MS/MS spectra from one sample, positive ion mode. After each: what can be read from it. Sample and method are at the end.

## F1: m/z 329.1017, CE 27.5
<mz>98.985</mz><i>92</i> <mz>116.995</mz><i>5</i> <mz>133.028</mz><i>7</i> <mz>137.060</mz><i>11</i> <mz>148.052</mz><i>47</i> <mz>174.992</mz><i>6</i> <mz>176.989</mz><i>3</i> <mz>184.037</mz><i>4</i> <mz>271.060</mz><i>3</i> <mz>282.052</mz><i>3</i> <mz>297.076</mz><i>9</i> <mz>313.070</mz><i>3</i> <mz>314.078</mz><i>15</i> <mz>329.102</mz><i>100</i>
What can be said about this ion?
Ion formula C18H17O6+; adduct and structure open.

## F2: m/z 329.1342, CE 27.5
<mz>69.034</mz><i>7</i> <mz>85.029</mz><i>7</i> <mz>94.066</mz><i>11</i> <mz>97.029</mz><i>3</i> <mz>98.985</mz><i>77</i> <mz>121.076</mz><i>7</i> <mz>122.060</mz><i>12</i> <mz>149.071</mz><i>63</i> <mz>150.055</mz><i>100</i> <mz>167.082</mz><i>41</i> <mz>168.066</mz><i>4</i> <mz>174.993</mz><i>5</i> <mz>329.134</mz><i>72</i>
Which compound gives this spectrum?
Tentative composition C14H21N2O7+. Estimated probability 0.87.
Peak assignments: 69.034 = C4H5O+; 85.029 = C4H5O2+; 94.066 = C6H8N+; 121.076 = C7H9N2+; 122.060 = C7H8NO+; 149.071 = C8H9N2O+ loss of C6H12O6; 150.055 = C8H8NO2+ loss of C6H13NO5; 167.082 = C8H11N2O2+ loss of C6H10O5; 329.134 = C14H21N2O7+ precursor

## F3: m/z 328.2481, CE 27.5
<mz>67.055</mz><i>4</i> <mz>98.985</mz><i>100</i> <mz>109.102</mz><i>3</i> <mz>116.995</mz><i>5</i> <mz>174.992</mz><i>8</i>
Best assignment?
Ion C18H34NO4+, likely [M+NH4]+ of C18H30O4; structure open. Much of the strong signal is not assigned to this ion.

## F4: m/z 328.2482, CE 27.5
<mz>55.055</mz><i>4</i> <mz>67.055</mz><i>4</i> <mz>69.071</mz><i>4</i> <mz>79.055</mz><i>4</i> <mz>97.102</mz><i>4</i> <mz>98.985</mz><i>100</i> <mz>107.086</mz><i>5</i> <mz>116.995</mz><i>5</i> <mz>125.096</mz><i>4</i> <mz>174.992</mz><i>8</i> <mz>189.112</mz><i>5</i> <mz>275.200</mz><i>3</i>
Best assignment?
Ion C18H34NO4+, likely [M+NH4]+ of C18H30O4; structure open. Much of the strong signal is not assigned to this ion.

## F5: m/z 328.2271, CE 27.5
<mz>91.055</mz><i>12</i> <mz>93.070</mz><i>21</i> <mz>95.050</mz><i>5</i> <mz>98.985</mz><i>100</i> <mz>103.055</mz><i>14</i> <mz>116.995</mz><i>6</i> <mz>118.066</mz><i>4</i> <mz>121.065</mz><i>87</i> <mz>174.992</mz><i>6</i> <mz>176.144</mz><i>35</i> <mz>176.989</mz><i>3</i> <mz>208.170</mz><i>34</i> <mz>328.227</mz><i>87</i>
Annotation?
Ion C21H30NO2+, likely [M+H]+ of C21H29NO2; structure open. Estimated probability 0.77.
Peak assignments: 91.055 = C7H7+; 93.070 = C7H9+; 95.050 = C6H7O+; 103.055 = C8H7+; 118.066 = C8H8N+; 121.065 = C8H9O+; 176.144 = C12H18N+ loss of C9H12O2; 208.170 = C13H22NO+ loss of C8H8O; 328.227 = C21H30NO2+ precursor

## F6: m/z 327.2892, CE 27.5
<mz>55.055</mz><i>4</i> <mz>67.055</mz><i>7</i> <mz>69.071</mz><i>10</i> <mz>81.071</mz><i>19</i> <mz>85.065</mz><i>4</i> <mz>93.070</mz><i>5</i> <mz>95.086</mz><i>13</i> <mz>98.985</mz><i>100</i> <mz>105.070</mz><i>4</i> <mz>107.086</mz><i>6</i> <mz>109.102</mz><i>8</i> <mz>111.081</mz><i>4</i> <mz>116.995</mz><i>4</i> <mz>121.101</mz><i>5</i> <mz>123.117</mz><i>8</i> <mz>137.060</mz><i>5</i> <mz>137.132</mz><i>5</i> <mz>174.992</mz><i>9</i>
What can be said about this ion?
Ion C20H39O3+, likely [M+H]+ of C20H38O3; structure open. Much of the strong signal is not assigned to this ion.

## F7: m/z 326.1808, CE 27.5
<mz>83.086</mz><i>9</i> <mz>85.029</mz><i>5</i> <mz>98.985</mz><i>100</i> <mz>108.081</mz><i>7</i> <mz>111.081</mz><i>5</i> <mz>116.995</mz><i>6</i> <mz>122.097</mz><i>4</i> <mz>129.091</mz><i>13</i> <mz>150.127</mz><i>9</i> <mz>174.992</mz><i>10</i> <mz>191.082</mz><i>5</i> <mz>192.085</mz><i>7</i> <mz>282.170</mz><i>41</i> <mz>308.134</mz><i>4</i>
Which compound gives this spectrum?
Small ions: 129.091 C7H13O2+, 108.081 C7H10N+, 83.086 C6H11+.

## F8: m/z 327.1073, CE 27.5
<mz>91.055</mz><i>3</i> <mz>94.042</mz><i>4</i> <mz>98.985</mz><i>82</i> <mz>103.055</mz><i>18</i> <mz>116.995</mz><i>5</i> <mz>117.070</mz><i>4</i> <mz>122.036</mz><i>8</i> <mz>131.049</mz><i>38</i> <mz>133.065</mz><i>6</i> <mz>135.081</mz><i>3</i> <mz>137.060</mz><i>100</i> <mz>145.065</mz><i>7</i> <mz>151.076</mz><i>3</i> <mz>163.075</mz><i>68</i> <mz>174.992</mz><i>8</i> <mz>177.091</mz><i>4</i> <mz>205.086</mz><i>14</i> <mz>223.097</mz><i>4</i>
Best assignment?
Ion C15H19O8+, likely [M+H]+ of C15H18O8; structure open. Estimated probability 0.90.
Peak assignments: 103.055 = C8H7+; 117.070 = C9H9+; 131.049 = C9H7O+ loss of C6H12O7; 133.065 = C9H9O+ loss of C6H10O7; 137.060 = C8H9O2+ loss of C7H10O6; 145.065 = C10H9O+ loss of C5H10O7; 163.075 = C10H11O2+ loss of C5H8O6; 205.086 = C12H13O3+ loss of C3H6O5

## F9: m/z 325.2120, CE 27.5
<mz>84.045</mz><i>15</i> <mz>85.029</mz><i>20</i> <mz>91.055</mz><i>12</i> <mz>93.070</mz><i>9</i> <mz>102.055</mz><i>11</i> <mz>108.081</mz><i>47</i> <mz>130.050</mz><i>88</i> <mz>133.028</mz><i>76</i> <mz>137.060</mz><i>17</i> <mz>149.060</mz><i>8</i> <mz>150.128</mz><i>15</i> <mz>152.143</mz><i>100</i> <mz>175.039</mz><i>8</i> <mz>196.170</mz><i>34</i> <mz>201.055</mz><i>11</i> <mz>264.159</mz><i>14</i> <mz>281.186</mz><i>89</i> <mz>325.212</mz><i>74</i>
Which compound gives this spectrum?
Precursor loses C5H7NO3 to 196.170. Small ions: 152.143 C10H18N+, 150.128 C10H16N+, 130.050 C5H8NO3+, 108.081 C7H10N+, 102.055 C4H8NO2+, 93.070 C7H9+, 91.055 C7H7+.

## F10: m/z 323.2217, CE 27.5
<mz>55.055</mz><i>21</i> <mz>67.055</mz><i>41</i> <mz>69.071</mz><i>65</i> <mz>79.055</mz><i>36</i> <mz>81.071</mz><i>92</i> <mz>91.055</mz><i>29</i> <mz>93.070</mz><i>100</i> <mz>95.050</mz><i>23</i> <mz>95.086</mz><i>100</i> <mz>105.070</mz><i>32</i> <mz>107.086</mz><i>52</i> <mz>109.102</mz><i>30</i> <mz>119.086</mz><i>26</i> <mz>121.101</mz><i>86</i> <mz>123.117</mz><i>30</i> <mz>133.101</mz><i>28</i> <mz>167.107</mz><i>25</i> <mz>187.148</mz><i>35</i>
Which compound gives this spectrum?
Tentative composition C19H31O4+. This spectrum alone may not be enough to confirm it. Estimated probability 0.68.
Peak assignments: 55.055 = C4H7+; 67.055 = C5H7+; 69.071 = C5H9+; 79.055 = C6H7+; 81.071 = C6H9+; 91.055 = C7H7+; 93.070 = C7H9+; 95.050 = C6H7O+; 95.086 = C7H11+; 105.070 = C8H9+; 107.086 = C8H11+; 109.102 = C8H13+; 119.086 = C9H11+; 121.101 = C9H13+; 123.117 = C9H15+; 133.101 = C10H13+ loss of C9H18O4; 167.107 = C10H15O2+ loss of C9H16O2; 187.148 = C14H19+ loss of C5H12O4

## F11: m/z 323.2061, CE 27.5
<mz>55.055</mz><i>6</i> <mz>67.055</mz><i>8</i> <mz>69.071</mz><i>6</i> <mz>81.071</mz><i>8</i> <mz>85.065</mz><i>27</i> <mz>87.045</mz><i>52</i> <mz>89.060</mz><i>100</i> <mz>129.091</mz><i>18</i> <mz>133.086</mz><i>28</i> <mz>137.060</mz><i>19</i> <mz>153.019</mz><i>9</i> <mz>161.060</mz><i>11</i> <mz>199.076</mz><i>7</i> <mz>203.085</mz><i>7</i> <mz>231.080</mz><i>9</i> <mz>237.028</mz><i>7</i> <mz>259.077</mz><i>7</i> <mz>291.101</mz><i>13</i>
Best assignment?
Tentative composition C15H31O7+. Estimated probability 0.59.
Peak assignments: 55.055 = C4H7+; 67.055 = C5H7+; 69.071 = C5H9+; 81.071 = C6H9+; 85.065 = C5H9O+; 87.045 = C4H7O2+; 89.060 = C4H9O2+; 129.091 = C7H13O2+ loss of C8H18O5; 133.086 = C6H13O3+ loss of C9H18O4; 137.060 = C8H9O2+ loss of C7H22O5; 161.060 = C10H9O2+ loss of C5H22O5

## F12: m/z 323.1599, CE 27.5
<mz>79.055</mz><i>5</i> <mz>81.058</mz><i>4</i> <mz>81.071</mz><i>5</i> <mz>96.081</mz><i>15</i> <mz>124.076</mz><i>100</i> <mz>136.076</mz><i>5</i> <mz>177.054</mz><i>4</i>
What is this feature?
Tentative composition C16H23N2O5+. Estimated probability 0.58.
Peak assignments: 79.055 = C6H7+; 81.071 = C6H9+; 96.081 = C6H10N+; 124.076 = C7H10NO+ loss of C9H13NO4; 136.076 = C8H10NO+ loss of C8H13NO4

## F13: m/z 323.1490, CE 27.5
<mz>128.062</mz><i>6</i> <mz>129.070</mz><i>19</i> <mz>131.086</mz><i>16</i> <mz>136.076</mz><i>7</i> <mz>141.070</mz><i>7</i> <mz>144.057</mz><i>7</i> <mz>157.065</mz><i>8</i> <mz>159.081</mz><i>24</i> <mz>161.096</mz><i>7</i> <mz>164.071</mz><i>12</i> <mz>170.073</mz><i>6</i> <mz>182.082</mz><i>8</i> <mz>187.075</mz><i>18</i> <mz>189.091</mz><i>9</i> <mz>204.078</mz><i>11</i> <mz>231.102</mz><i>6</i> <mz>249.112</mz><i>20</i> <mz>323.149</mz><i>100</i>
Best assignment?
Tentative composition C17H23O6+. Estimated probability 0.55.
Peak assignments: 128.062 = C10H8+•; 129.070 = C10H9+ loss of C7H14O6; 131.086 = C10H11+ loss of C7H12O6; 141.070 = C11H9+ loss of C6H14O6; 144.057 = C10H8O+•; 157.065 = C11H9O+ loss of C6H14O5; 159.081 = C11H11O+ loss of C6H12O5; 161.096 = C11H13O+ loss of C6H10O5; 170.073 = C12H10O+•; 187.075 = C12H11O2+ loss of C5H12O4; 189.091 = C12H13O2+ loss of C5H10O4; 204.078 = C12H12O3+•; 231.102 = C14H15O3+ loss of C3H8O3; 249.112 = C14H17O4+ loss of C3H6O2; 323.149 = C17H23O6+ precursor
Possible structures for C17H22O6 [M+H]+ (probability): COCOc1cc2c(c(OCOC)c1C(C)=O)C=CC(C)(C)O2 11%; COCOc1cc(OCOC)c(C(C)=O)c2c1C=CC(C)(C)O2 9%; COC(=O)CCc1c(OC)cc2c(c1OC)C=CC(C)(CO)O2 (in silico) 5%; other 75%

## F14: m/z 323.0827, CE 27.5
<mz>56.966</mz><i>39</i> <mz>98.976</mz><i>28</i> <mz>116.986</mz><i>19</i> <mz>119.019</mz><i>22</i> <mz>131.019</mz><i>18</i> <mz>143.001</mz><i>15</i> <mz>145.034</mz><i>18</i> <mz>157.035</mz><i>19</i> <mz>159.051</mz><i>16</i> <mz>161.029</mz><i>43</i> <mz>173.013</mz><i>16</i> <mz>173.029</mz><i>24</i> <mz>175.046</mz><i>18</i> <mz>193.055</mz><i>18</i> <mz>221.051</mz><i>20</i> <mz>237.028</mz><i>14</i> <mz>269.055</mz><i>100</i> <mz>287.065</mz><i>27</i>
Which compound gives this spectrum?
Precursor loses C6H10O5 to 161.029.

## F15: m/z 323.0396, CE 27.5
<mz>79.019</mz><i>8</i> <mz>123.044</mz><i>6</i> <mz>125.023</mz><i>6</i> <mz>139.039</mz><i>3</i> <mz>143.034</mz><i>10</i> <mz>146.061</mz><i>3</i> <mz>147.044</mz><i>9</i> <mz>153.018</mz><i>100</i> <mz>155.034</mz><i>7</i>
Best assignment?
[M+H]+ of C14H10O9; best candidate, uncertain: Digallic acid, O=C(O)c1cc(O)c(O)c(OC(=O)c2cc(O)c(O)c(O)c2)c1. Estimated probability 0.58.
Peak assignments: 79.019 = C5H3O+; 123.044 = C7H7O2+ loss of C7H4O7; 125.023 = C6H5O3+ loss of C8H6O6; 143.034 = C6H7O4+ loss of C8H4O5; 147.044 = C9H7O2+ loss of C5H4O7; 153.018 = C7H5O4+ loss of C7H6O5; 155.034 = C7H7O4+ loss of C7H4O5
Possible structures for C14H10O9 [M+H]+ (probability): Digallic acid, O=C(O)c1cc(O)c(O)c(OC(=O)c2cc(O)c(O)c(O)c2)c1 58%; O=C(O)c1cc(O)c(OC(=O)c2cc(O)c(O)c(O)c2)c(O)c1 6%; O=C(OOC(=O)c1cc(O)c(O)c(O)c1)c1ccc(O)c(O)c1 5%; (2,3,4-trihydroxybenzoyl) 2,3,4-trihydroxybenzoate, O=C(OC(=O)c1ccc(O)c(O)c1O)c1ccc(O)c(O)c1O 4%; other 27%

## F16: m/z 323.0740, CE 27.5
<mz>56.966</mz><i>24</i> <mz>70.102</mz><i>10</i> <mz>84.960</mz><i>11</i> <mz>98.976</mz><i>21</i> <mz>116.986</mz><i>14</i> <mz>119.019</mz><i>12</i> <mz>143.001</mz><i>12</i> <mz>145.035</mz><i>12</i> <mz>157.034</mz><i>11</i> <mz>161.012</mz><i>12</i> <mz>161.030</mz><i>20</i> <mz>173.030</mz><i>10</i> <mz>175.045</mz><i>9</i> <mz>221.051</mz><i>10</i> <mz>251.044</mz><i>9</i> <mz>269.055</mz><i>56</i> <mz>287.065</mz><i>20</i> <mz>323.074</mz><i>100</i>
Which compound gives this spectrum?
No confident match or formula.

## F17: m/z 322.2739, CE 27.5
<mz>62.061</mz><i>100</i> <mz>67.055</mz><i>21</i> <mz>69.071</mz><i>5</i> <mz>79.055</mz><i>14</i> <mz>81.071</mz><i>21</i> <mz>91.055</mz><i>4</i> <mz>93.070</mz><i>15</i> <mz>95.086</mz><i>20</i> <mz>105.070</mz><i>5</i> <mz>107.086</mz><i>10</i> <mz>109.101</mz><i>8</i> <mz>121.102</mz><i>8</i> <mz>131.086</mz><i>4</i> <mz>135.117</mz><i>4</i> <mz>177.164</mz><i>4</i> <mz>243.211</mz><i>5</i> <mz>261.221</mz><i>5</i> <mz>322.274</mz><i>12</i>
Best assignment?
A weak lead: NAE 18:3, C20H35NO2, [M+H]+. Estimated probability 0.97.
Peak assignments: 62.061 = C2H8NO+; 67.055 = C5H7+; 69.071 = C5H9+; 79.055 = C6H7+; 81.071 = C6H9+; 91.055 = C7H7+; 93.070 = C7H9+; 95.086 = C7H11+; 105.070 = C8H9+; 107.086 = C8H11+; 109.101 = C8H13+; 121.102 = C9H13+; 135.117 = C10H15+ loss of C10H21NO2; 177.164 = C13H21+ loss of C7H15NO2; 243.211 = C18H27+ loss of C2H9NO2; 261.221 = C18H29O+ loss of C2H7NO; 322.274 = C20H36NO2+ precursor

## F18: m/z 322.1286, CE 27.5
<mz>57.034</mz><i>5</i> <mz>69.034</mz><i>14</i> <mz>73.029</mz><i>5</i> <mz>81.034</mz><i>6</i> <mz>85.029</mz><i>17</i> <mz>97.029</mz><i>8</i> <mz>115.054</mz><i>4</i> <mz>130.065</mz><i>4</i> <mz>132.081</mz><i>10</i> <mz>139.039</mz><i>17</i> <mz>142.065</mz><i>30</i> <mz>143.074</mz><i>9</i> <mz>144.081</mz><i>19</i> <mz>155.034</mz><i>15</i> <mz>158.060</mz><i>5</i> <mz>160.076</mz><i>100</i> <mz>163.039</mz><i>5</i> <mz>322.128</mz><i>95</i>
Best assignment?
Ion C16H20NO6+, likely [M+H]+ of C16H19NO6; structure open. Estimated probability 0.84.
Peak assignments: 57.034 = C3H5O+; 69.034 = C4H5O+; 73.029 = C3H5O2+; 81.034 = C5H5O+; 85.029 = C4H5O2+; 97.029 = C5H5O2+; 115.054 = C9H7+; 130.065 = C9H8N+ loss of C7H12O6; 132.081 = C9H10N+ loss of C7H10O6; 139.039 = C7H7O3+ loss of C9H13NO3; 142.065 = C10H8N+ loss of C6H12O6; 144.081 = C10H10N+ loss of C6H10O6; 155.034 = C7H7O4+ loss of C9H13NO2; 158.060 = C10H8NO+ loss of C6H12O5; 160.076 = C10H10NO+ loss of C6H10O5; 163.039 = C9H7O3+ loss of C7H13NO3; 322.128 = C16H20NO6+ precursor

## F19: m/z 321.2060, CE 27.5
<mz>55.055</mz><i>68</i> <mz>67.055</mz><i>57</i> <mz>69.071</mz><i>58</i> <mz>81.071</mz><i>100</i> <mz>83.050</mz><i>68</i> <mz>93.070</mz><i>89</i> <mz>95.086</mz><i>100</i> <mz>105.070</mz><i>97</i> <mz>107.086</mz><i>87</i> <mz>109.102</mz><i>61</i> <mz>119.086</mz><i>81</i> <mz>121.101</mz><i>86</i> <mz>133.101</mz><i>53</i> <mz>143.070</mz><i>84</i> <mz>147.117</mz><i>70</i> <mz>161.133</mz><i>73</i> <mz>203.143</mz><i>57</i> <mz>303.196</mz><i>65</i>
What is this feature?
Ion C19H29O4+, likely [M+H]+ of C19H28O4; structure open. Estimated probability 0.72.
Peak assignments: 55.055 = C4H7+; 67.055 = C5H7+; 69.071 = C5H9+; 81.071 = C6H9+; 83.050 = C5H7O+; 93.070 = C7H9+; 95.086 = C7H11+; 105.070 = C8H9+; 107.086 = C8H11+; 109.102 = C8H13+; 119.086 = C9H11+; 121.101 = C9H13+; 133.101 = C10H13+ loss of C9H16O4; 143.070 = C7H11O3+ loss of C12H18O; 147.117 = C11H15+ loss of C8H14O4; 161.133 = C12H17+ loss of C7H12O4; 203.143 = C14H19O+ loss of C5H10O3; 303.196 = C19H27O3+ loss of H2O

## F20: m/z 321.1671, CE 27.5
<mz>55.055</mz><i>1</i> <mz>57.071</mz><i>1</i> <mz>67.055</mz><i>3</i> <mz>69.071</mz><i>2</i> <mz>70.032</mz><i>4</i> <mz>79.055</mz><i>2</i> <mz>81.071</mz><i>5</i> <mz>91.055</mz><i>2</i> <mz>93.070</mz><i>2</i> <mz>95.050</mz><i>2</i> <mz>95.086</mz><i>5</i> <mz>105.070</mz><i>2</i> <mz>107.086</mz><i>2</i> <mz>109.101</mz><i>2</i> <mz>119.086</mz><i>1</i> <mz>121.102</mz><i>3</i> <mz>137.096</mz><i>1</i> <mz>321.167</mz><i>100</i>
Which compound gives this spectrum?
Ion C16H26NaO5+, likely [M+Na]+ of C16H26O5; structure open. Estimated probability 0.87.
Peak assignments: 55.055 = C4H7+; 57.071 = C4H9+; 67.055 = C5H7+; 69.071 = C5H9+; 79.055 = C6H7+; 81.071 = C6H9+; 91.055 = C7H7+; 93.070 = C7H9+; 95.050 = C6H7O+; 95.086 = C7H11+; 105.070 = C8H9+; 107.086 = C8H11+; 109.101 = C8H13+; 119.086 = C9H11+; 121.102 = C9H13+; 137.096 = C9H13O+ loss of C7H13NaO4; 321.167 = C16H26NaO5+ precursor
Possible structures for C16H26O5 [M+Na]+ (probability): CC1CCC2C(C)C(O)OC3OC4(C)CCC1C32COO4 10%; Artemether, COC1OC2OC3(C)CCC4C(C)CCC(C1C)C24OO3 6%; other 84%

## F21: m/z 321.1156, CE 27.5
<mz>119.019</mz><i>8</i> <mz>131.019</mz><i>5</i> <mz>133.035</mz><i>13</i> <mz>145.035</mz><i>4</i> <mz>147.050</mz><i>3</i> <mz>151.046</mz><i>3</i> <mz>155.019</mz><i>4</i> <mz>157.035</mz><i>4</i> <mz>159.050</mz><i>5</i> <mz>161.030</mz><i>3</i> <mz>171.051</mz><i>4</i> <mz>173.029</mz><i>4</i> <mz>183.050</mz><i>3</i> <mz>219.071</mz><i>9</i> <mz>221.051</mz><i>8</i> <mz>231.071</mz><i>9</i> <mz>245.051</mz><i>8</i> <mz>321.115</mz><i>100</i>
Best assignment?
No annotation.

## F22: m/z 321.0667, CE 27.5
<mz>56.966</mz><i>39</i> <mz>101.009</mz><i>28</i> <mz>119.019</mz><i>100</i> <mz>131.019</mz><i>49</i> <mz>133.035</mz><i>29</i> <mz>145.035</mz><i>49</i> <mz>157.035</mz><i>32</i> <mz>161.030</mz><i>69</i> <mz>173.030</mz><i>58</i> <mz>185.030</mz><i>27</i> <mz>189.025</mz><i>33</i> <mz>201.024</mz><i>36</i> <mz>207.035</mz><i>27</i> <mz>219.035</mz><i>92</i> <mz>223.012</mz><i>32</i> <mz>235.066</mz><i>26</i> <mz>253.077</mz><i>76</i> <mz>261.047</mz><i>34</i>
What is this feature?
Precursor loses C3H2O3 to 235.066, C5H8O4 to 189.025, C6H8O6 to 145.035.

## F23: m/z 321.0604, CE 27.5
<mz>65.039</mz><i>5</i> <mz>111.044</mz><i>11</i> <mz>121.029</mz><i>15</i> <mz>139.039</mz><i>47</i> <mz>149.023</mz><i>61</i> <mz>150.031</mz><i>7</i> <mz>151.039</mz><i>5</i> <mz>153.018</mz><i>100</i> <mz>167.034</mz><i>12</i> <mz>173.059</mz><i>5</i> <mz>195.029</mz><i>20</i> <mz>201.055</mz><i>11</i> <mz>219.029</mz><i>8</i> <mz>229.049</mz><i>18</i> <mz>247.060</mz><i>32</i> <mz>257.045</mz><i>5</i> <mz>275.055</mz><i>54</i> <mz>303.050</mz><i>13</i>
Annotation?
[M+H]+ of C15H12O8; best candidate, uncertain: Dihydromyricetin, O=C1c2c(O)cc(O)cc2OC(c2cc(O)c(O)c(O)c2)C1O. Estimated probability 0.64.
Peak assignments: 65.039 = C5H5+; 111.044 = C6H7O2+; 121.029 = C7H5O2+; 139.039 = C7H7O3+ loss of C8H6O5; 149.023 = C8H5O3+ loss of C7H8O5; 151.039 = C8H7O3+ loss of C7H6O5; 153.018 = C7H5O4+ loss of C8H8O4; 167.034 = C8H7O4+ loss of C7H6O4; 173.059 = C11H9O2+ loss of C4H4O6; 195.029 = C9H7O5+ loss of C6H6O3; 201.055 = C12H9O3+ loss of C3H4O5; 219.029 = C11H7O5+ loss of C4H6O3; 229.049 = C13H9O4+ loss of C2H4O4; 247.060 = C13H11O5+ loss of C2H2O3; 257.045 = C14H9O5+ loss of CH2O2 + H2O; 275.055 = C14H11O6+ loss of CH2O2; 303.050 = C15H11O7+ loss of H2O
Possible structures for C15H12O8 [M+H]+ (probability): Dihydromyricetin, O=C1c2c(O)cc(O)cc2OC(c2cc(O)c(O)c(O)c2)C1O 64%; O=C1C(O)c2c(O)cc(O)cc2OC1c1ccc(O)c(O)c1O 15%; O=C1c2c(O)cc(O)cc2OC(c2cc(O)c(O)cc2O)C1O 5%; O=C1c2c(O)cc(O)cc2OC(c2c(O)cc(O)cc2O)C1O 5%; other 11%

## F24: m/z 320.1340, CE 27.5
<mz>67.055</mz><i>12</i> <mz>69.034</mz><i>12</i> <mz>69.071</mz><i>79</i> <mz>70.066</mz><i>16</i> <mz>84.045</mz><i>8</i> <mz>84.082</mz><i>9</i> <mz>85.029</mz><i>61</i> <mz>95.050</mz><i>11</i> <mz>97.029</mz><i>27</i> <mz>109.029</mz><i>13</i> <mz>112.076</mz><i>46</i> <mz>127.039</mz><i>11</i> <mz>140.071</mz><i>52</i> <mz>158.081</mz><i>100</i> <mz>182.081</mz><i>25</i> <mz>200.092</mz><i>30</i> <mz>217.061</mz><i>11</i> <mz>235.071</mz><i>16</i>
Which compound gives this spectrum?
Ion C13H22NO8+, likely [M+H]+ of C13H21NO8; structure open. Estimated probability 0.84.
Peak assignments: 67.055 = C5H7+; 69.034 = C4H5O+; 69.071 = C5H9+; 70.066 = C4H8N+; 84.045 = C4H6NO+; 84.082 = C5H10N+; 85.029 = C4H5O2+; 95.050 = C6H7O+; 97.029 = C5H5O2+; 109.029 = C6H5O2+; 112.076 = C6H10NO+; 127.039 = C6H7O3+ loss of C7H15NO5; 140.071 = C7H10NO2+ loss of C6H12O6; 158.081 = C7H12NO3+ loss of C6H10O5; 182.081 = C9H12NO3+ loss of C4H10O5; 200.092 = C9H14NO4+ loss of C4H8O4

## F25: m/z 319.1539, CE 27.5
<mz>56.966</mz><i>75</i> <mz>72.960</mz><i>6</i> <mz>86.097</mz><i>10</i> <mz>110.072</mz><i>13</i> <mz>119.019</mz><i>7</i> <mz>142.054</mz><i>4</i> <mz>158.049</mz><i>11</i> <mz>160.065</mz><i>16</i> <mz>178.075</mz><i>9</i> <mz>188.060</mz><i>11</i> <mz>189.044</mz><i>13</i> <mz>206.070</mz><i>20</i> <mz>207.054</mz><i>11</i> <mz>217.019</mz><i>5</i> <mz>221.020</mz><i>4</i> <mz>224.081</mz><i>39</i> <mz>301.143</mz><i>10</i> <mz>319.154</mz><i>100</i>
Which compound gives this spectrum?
Reads as calcium adduct ion (CaC12H27N2O5+). Estimated probability 0.54.

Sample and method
Species named by the depositors: Indigofera bungeana
Mass spectrometer: Q Exactive
Dataset: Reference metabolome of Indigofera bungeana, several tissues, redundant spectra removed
